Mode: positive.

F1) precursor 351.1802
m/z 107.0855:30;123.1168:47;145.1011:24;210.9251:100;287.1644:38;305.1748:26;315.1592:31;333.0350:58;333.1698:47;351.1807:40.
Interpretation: C19H27O6+; most likely C19H26O6 as [M+H]+. No structure assigned. Confidence 0.83. Eluted at 6.9 min.
Peak assignments: 351.1807: C19H27O6+ (precursor) | 333.1698: C19H25O5+ | 315.1592: C19H23O4+ | 305.1748: C18H25O4+ | 287.1644: C18H23O3+ | 145.1011: C11H13+ | 123.1168: C9H15+ | 107.0855: C8H11+

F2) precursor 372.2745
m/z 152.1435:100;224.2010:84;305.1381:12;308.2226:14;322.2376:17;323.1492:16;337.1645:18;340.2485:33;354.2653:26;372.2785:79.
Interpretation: Losses from the precursor: H2O to 354.2653, CH4O to 340.2485. Candidate ion formulas, none certain: C20H38NO5+, score 0.91. If right, neutral C20H37NO5, [M+H]+. Assuming C20H38NO5+: main product ions: 340.2485 C19H34NO4+, 322.2376 C19H32NO3+, 308.2226 C18H30NO3+, 224.2010 C14H26NO+, 152.1435 C10H18N+. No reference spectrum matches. Eluted at 7.0 min.

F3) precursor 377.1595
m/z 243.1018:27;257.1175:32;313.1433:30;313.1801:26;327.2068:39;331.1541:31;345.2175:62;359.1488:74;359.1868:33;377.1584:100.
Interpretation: C20H25O7+; most likely C20H24O7 as [M+H]+. No structure assigned. Confidence 0.77. Eluted at 6.9 min.
Peak assignments: 377.1584: C20H25O7+ (precursor) | 359.1488: C20H23O6+ | 331.1541: C19H23O5+ | 313.1433: C19H21O4+ | 257.1175: C16H17O3+ | 243.1018: C15H15O3+

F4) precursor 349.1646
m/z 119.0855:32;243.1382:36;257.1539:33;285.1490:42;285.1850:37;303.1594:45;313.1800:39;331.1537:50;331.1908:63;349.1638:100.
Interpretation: C19H25O6+; most likely C19H24O6 as [M+H]+. No structure assigned. Confidence 0.87. Eluted at 7.3 min.
Peak assignments: 349.1638: C19H25O6+ (precursor) | 331.1537: C19H23O5+ | 303.1594: C18H23O4+ | 285.1490: C18H21O3+ | 257.1539: C17H21O2+ | 243.1382: C16H19O2+ | 119.0855: C9H11+

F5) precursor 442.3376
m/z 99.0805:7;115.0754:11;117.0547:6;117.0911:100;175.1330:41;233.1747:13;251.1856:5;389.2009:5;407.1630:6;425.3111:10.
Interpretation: [M+NH4]+ of C21H44O8; best candidate, uncertain: PPG (7), CC(O)COC(C)COC(C)COC(C)COC(C)COC(C)COC(C)CO. Class: Organooxygen compounds. Confidence 0.63. Eluted at 7.1 min.
Peak assignments: 425.3111: C21H45O8+ | 251.1856: C12H27O5+ | 233.1747: C12H25O4+ | 175.1330: C9H19O3+ | 117.0911: C6H13O2+ | 117.0547: C5H9O3+ | 115.0754: C6H11O2+ | 99.0805: C6H11O+
Candidates for C21H44O8 [M+NH4]+, with the chance of each: PPG (7), CC(O)COC(C)COC(C)COC(C)COC(C)COC(C)COC(C)CO: 0.63 | CC(O)COCC(C)OCC(C)OCC(C)OCC(C)OCC(C)OCC(C)O: 0.04 | something else: 0.33

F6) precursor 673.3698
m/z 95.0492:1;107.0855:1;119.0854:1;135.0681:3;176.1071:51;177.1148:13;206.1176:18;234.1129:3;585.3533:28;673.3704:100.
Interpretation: Candidate ion formulas, none certain: C36H53N2O10+, score 0.43. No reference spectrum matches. Eluted at 7.0 min.

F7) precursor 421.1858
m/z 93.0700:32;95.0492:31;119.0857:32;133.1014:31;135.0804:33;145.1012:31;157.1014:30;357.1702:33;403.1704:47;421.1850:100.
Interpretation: C22H29O8+; most likely C22H28O8 as [M+H]+. No structure assigned. Confidence 0.83. Eluted at 7.0 min.
Peak assignments: 421.1850: C22H29O8+ (precursor) | 357.1702: C21H25O5+ | 157.1014: C12H13+ | 145.1012: C11H13+ | 135.0804: C9H11O+ | 133.1014: C10H13+ | 119.0857: C9H11+ | 95.0492: C6H7O+ | 93.0700: C7H9+

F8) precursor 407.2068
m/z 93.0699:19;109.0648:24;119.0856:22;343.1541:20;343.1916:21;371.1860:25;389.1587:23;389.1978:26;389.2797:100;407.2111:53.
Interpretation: C22H31O7+; most likely C22H30O7 as [M+H]+. No structure assigned. Confidence 0.83. Eluted at 6.8 min.
Peak assignments: 407.2111: C22H31O7+ (precursor) | 371.1860: C22H27O5+ | 343.1916: C21H27O4+ | 343.1541: C20H23O5+ | 119.0856: C9H11+ | 109.0648: C7H9O+ | 93.0699: C7H9+

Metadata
Source given for the study: environmental samples
Acquired on: Q Exactive
Material: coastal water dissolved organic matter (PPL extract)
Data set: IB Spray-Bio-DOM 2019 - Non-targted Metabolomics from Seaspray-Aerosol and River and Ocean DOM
